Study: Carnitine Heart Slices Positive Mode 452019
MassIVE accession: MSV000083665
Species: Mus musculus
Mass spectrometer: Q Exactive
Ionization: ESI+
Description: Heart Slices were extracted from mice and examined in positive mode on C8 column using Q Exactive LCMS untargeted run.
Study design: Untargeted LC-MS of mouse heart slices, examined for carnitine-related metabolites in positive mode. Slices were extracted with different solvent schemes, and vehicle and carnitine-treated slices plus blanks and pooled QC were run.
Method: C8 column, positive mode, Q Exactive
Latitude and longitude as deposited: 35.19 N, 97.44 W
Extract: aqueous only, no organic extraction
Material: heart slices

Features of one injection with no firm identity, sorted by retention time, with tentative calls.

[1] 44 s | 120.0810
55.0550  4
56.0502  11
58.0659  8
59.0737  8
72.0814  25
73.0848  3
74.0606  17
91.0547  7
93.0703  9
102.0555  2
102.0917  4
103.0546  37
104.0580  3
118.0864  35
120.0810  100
Ion formula C8H10N+; adduct and structure open. May be an in-source fragment.

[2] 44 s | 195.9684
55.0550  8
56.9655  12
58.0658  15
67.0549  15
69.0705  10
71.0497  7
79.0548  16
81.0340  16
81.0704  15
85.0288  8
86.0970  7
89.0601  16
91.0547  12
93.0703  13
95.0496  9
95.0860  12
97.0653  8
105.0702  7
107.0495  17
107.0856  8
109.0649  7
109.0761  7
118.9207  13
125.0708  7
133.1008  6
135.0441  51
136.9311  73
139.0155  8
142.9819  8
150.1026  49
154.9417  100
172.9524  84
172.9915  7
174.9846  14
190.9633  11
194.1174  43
Reads as metal adduct ion. Confidence 0.55.

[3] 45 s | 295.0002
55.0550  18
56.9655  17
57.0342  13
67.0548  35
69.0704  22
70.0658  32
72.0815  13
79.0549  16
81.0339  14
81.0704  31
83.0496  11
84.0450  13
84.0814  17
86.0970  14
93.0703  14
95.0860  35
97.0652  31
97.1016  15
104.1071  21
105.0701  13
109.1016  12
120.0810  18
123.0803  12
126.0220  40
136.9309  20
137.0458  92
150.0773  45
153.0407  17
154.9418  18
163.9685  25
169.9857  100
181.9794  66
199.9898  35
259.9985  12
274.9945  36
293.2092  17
Neutral losses: HF to 274.9945. Low-mass fragments fit 93.0703 C7H9+, 86.0970 C5H12N+, 84.0814 C5H10N+, 84.0450 C4H6NO+, 83.0496 C5H7O+, 81.0704 C6H9+, 81.0339 C5H5O+, 79.0549 C6H7+, 72.0815 C4H10N+, 70.0658 C4H8N+, 69.0704 C5H9+, 67.0548 C5H7+, 57.0342 C3H5O+, 55.0550 C4H7+. Commonly read as 84.0814 (lysine or pipecolate immonium), 70.0658 (proline immonium), though other structures fit. Formula: undetermined. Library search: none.

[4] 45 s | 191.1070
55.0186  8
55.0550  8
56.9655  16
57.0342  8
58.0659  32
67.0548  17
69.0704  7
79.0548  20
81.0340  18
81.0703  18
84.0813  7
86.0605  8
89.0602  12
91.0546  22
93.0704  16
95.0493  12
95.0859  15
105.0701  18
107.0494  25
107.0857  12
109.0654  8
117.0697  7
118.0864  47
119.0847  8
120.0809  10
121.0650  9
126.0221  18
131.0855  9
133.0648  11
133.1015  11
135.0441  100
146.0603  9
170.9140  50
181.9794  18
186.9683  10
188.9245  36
Neutral losses: C4H8 to 135.0441. Low-mass fragments fit 133.1015 C10H13+, 131.0855 C10H11+, 121.0650 C8H9O+, 120.0809 C8H10N+, 117.0697 C9H9+, 109.0654 C7H9O+, 107.0857 C8H11+, 107.0494 C7H7O+, 105.0701 C8H9+, 95.0859 C7H11+, 95.0493 C6H7O+, 93.0704 C7H9+, 91.0546 C7H7+, 84.0813 C5H10N+, 81.0703 C6H9+, 81.0340 C5H5O+, 79.0548 C6H7+, 69.0704 C5H9+, 67.0548 C5H7+, 58.0659 C3H8N+, 57.0342 C3H5O+, 55.0550 C4H7+, 55.0186 C3H3O+. Commonly read as 91.0546 (benzyl or tropylium), though other structures fit. Formula: undetermined. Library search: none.

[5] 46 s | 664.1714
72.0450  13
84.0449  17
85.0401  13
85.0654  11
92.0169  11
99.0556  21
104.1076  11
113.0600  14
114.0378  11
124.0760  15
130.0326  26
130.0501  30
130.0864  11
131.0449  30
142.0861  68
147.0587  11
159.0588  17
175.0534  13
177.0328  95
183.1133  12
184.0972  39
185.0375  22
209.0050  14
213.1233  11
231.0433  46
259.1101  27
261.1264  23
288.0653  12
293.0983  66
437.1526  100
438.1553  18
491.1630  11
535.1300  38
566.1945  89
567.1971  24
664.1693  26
Neutral losses: C5H7NO3 to 535.1300. Low-mass fragments fit 130.0501 C5H8NO3+, 124.0760 C7H10NO+, 113.0600 C6H9O2+, 104.1076 C5H14NO+, 99.0556 C4H7N2O+, 85.0654 C5H9O+, 85.0401 C3H5N2O+, 84.0449 C4H6NO+, 72.0450 C3H6NO+. Commonly read as 84.0449 (glutamate or glutamine fragment), though other structures fit. Formula: undetermined. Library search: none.

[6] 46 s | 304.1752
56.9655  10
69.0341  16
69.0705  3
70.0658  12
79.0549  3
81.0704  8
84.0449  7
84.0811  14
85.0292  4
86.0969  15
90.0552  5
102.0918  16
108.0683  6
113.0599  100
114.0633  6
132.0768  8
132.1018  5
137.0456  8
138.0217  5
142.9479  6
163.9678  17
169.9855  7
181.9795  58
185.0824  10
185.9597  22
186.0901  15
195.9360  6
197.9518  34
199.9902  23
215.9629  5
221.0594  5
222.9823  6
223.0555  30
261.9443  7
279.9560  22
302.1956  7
[M+NH4]+ of C14H22O6; best candidate, uncertain: C=C(C)C(=O)OCCOCCOCCOC(=O)C(=C)C. Some main peaks are unassigned, so the spectrum may be mixed.

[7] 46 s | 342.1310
55.0549  10 "C4H7+"
56.9656  5
57.0342  11 "C3H5O+"
57.0707  14 "C4H9+"
67.0550  12 "C5H7+"
69.0705  5 "C5H9+"
70.0657  30 "C4H8N+"
72.0814  11 "C4H10N+"
79.0548  5 "C6H7+"
81.0340  28 "C5H5O+"
81.0704  35 "C6H9+"
84.0449  11 "C4H6NO+"
84.0813  20 "C5H10N+"
85.0290  5 "C4H5O2+"
86.0970  11 "C5H12N+"
95.0496  10 "C6H7O+"
95.0858  7 "C7H11+"
104.1072  20 "C5H14NO+"
109.0287  12 "C6H5O2+"
109.0650  6 "C7H9O+"
110.0715  34
112.0508  31
126.0222  14
127.0392  11 "C6H7O3+"
132.0807  6 "C9H10N+"
136.9311  13
137.0458  100 "C4H9O5+"
146.0602  11 "C9H8NO+ loss of C5H17KO5"
154.9417  18
163.9688  10
181.9795  24
184.0735  11 "C7H15KNO2+ loss of C7H10O4"
188.0709  22 "C11H10NO2+ loss of C3H15KO4"
201.1123  13 "C10H17O4+ loss of C4H8KNO2"
205.0975  11
235.9898  5
Best ion formula, uncertain: C14H25KNO6+. Another ion of the same compound would help confirm this. Confidence 0.88.

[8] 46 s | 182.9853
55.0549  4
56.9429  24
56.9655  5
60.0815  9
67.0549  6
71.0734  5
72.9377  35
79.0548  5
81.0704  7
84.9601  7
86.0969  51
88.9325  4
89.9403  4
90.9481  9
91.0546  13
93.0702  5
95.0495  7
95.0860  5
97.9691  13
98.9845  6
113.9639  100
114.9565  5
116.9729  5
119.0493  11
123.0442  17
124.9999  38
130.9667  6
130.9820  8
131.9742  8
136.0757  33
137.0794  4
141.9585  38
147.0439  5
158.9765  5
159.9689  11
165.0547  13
Likely iron adduct ion: FeC5H7N2O2+. Confidence 0.93.

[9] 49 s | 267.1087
55.0549  6 "C4H7+"
57.0706  5 "C4H9+"
61.0403  7
67.0549  8 "C5H7+"
69.0705  16 "C5H9+ loss of C6H6N4O4"
79.0548  6 "C6H7+ loss of C5H8N4O4"
81.0452  8 "C4H5N2+ loss of C7H10N2O4"
81.0704  10 "C6H9+ loss of C5H6N4O4"
83.0860  6 "C6H11+ loss of C5H4N4O4"
91.0545  5 "C7H7+ loss of C4H8N4O4"
93.0704  5 "C7H9+ loss of C4H6N4O4"
95.0860  11 "C7H11+ loss of C4H4N4O4"
97.0652  23 "C6H9O+ loss of C5H6N4O3"
97.1012  4
108.9957  7
109.1014  4 "C8H13+ loss of C3H2N4O4"
110.0352  12 "C4H4N3O+ loss of C7H11NO3"
122.0714  61 "C6H8N3+ loss of C5H7NO4"
123.0739  5
126.0220  5
134.0325  6
136.0056  4
136.0152  6
136.0617  14 "C4H10NO4+ loss of C7H5N3"
137.0458  88 "C5H5N4O+ loss of C6H10O3"
144.0477  13
152.0562  4
153.0407  100 "C5H5N4O2+ loss of C6H10O2"
154.0249  10 "C5H4N3O3+ loss of C6H11NO"
154.0446  4
163.0172  4
169.9851  4
181.9783  3
206.0230  20
247.9561  3
267.1073  32 "precursor"
Likely formula C11H14N4O4 ([M+H]+, ion C11H15N4O4+). Confidence 0.74.

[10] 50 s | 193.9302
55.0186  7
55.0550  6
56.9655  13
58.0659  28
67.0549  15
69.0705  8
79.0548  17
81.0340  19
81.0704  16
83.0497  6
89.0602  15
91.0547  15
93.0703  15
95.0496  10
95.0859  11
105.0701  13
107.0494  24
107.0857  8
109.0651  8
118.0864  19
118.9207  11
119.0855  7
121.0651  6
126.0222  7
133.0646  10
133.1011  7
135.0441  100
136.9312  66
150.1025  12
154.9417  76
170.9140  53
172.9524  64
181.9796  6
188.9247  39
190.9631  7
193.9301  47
Formula: undetermined. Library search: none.

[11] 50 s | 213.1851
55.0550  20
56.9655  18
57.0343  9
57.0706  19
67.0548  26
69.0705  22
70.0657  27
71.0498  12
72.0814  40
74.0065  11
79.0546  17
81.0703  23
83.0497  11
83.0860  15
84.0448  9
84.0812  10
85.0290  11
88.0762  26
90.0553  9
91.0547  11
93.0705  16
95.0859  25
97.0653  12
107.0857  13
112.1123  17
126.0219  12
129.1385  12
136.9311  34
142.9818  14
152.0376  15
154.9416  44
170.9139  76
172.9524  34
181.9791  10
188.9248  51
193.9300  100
Low-mass fragments fit 97.0653 C6H9O+, 95.0859 C7H11+, 85.0290 C4H5O2+, 83.0860 C6H11+, 83.0497 C5H7O+, 81.0703 C6H9+, 71.0498 C4H7O+, 69.0705 C5H9+, 67.0548 C5H7+, 57.0706 C4H9+, 57.0343 C3H5O+, 55.0550 C4H7+. Formula: undetermined. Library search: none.

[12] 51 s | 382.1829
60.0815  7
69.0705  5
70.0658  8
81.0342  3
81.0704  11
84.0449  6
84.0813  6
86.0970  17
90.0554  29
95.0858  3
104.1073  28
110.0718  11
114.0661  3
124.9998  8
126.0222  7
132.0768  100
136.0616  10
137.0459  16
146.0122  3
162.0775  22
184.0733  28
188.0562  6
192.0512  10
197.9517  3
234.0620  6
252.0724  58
Low-mass fragments fit 104.1073 C5H14NO+, 90.0554 C3H8NO2+, 86.0970 C5H12N+, 84.0813 C5H10N+, 84.0449 C4H6NO+, 81.0704 C6H9+, 70.0658 C4H8N+, 69.0705 C5H9+, 60.0815 C3H10N+. Commonly read as 104.1073 (choline), though other structures fit. Formula: undetermined. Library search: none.

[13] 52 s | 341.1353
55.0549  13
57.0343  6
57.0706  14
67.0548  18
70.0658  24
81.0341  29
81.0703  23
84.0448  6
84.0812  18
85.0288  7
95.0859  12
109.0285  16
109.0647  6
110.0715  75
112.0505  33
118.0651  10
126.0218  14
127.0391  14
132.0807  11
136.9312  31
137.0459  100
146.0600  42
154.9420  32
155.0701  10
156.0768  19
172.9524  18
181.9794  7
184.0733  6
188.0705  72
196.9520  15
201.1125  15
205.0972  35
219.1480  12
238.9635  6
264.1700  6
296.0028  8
Low-mass fragments fit 156.0768 C6H10N3O2+, 132.0807 C9H10N+, 118.0651 C8H8N+, 112.0505 C4H6N3O+, 110.0715 C5H8N3+, 95.0859 C7H11+, 85.0288 C4H5O2+, 84.0812 C5H10N+, 84.0448 C4H6NO+, 81.0703 C6H9+, 81.0341 C5H5O+, 70.0658 C4H8N+, 67.0548 C5H7+, 57.0706 C4H9+, 57.0343 C3H5O+, 55.0549 C4H7+. Commonly read as 110.0715 (histidine immonium), 84.0812 (lysine or pipecolate immonium), 70.0658 (proline immonium), though other structures fit. Ranked ion formulas (unconfirmed): C16H17N6O3+ (79% of fragment height). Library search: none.

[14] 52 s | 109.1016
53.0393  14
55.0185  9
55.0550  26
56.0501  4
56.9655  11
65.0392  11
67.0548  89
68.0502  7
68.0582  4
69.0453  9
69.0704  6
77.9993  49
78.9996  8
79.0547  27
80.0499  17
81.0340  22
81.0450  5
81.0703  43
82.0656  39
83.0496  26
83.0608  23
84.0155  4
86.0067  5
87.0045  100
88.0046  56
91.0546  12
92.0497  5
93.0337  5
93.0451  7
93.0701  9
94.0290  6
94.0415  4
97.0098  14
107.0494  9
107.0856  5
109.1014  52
Ion formula C8H13+; adduct and structure open. May be an in-source fragment.

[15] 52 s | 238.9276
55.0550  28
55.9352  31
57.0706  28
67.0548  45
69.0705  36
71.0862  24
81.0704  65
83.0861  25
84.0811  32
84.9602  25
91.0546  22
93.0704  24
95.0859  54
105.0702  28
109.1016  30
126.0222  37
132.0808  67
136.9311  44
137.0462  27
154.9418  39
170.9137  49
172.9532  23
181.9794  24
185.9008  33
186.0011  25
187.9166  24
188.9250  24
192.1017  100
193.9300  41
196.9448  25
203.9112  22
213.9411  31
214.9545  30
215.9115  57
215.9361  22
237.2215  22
Reads as inorganic or metal-containing ion. This scan alone may not settle the call. Confidence 0.78.

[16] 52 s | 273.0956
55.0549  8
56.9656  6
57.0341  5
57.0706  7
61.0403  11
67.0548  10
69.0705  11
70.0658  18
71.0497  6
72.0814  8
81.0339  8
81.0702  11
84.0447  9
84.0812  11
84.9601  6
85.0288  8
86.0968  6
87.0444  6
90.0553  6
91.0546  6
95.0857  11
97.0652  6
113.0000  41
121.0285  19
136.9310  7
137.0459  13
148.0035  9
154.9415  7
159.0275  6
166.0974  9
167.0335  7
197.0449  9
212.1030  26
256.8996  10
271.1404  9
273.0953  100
Neutral losses: C6H8O6 to 97.0652. Low-mass fragments fit 166.0974 C8H12N3O+, 97.0652 C6H9O+, 95.0857 C7H11+, 91.0546 C7H7+, 90.0553 C3H8NO2+, 87.0444 C4H7O2+, 86.0968 C5H12N+, 85.0288 C4H5O2+, 84.0812 C5H10N+, 84.0447 C4H6NO+, 81.0702 C6H9+, 81.0339 C5H5O+, 72.0814 C4H10N+, 71.0497 C4H7O+, 70.0658 C4H8N+, 69.0705 C5H9+, 67.0548 C5H7+, 57.0706 C4H9+, 57.0341 C3H5O+, 55.0549 C4H7+. Commonly read as 86.0968 (leucine or isoleucine immonium), 84.0812 (lysine or pipecolate immonium), 84.0447 (glutamate or glutamine fragment), though other structures fit. Formula: undetermined. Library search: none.
